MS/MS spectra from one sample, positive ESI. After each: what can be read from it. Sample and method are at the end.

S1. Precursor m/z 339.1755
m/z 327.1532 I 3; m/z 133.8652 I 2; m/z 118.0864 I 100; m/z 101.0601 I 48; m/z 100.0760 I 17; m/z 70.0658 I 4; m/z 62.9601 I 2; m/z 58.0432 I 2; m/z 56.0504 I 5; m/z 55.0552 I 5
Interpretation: Candidate ion formulas, none certain: C13H27N2O8+, score 0.82. If C13H27N2O8+: assigned ions: 118.0864 C5H12NO2+, 101.0601 C5H9O2+, 100.0760 C5H10NO+, 70.0658 C4H8N+, 56.0504 C3H6N+, 55.0552 C4H7+. Elutes at 114 s.

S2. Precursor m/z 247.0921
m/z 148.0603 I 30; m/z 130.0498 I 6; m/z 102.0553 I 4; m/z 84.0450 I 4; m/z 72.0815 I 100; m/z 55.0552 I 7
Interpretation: Ion formula probably C9H15N2O6+. This spectrum alone may not be enough to confirm it. Elutes at 127 s.
Chance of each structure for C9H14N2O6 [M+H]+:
0.41 5,6-Dihydrouridine, O=C1CCN(C2OC(CO)C(O)C2O)C(=O)N1
0.59 other
Fragment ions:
148.0603 C5H10NO4+ (C4H5NO2 lost)
130.0498 C5H8NO3+ (C4H7NO3 lost)
72.0815 C4H10N+ (C5H5NO6 lost)
55.0552 C4H7+ (C5H8N2O6 lost)

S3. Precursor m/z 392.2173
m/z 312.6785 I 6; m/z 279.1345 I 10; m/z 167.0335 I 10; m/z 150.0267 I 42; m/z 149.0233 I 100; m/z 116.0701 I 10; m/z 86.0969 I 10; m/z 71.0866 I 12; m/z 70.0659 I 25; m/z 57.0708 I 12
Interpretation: Tentatively Tyr-Leu-Pro, CC(C)CC(NC(=O)C(N)Cc1ccc(O)cc1)C(=O)N1CCCC1C(=O)O or a related isomer (C20H29N3O5, [M+H]+). Class: Carboxylic acids and derivatives. Elutes at 500 s.
Fragment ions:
279.1345 C14H19N2O4+ (C6H11NO lost)
167.0335 C8H7O4+
149.0233 C8H5O3+
116.0701 C5H10NO2+
86.0969 C5H12N+
71.0866 C5H11+
70.0659 C4H8N+
57.0708 C4H9+

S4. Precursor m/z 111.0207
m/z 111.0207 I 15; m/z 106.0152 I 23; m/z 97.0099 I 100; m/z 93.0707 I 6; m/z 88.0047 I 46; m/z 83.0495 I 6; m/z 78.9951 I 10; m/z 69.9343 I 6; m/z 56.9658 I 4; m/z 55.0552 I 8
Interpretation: No annotation. Elutes at 653 s.

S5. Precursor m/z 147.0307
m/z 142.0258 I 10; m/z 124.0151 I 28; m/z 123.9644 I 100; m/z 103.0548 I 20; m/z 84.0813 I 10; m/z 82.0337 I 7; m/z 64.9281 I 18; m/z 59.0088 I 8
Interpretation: Not annotated. Elutes at 906 s.

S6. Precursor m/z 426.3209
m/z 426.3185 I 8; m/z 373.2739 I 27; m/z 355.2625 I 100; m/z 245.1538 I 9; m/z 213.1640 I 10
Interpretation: Tentatively cholic acid, CC(CCC(=O)O)C1CCC2C3C(O)CC4CC(O)CCC4(C)C3CC(O)C12C (C24H40O5, [M+NH4]+). Elutes at 1419 s.

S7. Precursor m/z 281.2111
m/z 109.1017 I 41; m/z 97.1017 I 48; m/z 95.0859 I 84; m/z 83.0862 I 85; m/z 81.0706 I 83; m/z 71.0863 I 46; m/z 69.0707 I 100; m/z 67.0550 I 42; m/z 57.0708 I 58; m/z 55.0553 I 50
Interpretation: Fragments with one fitting formula: 109.1017 C8H13+, 97.1017 C7H13+, 95.0859 C7H11+, 83.0862 C6H11+, 81.0706 C6H9+, 71.0863 C5H11+. Elutes at 1743 s.

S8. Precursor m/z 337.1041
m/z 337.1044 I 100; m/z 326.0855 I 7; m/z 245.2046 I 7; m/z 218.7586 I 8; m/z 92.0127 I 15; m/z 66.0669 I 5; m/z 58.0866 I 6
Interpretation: Composition C18H18NaO5+; not identified further. Another ion of the same compound would help confirm this. Elutes at 1751 s.

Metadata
Instrument: Q Exactive
Material: sewage sludge
Method: iterative inclusion list acquisition
Project: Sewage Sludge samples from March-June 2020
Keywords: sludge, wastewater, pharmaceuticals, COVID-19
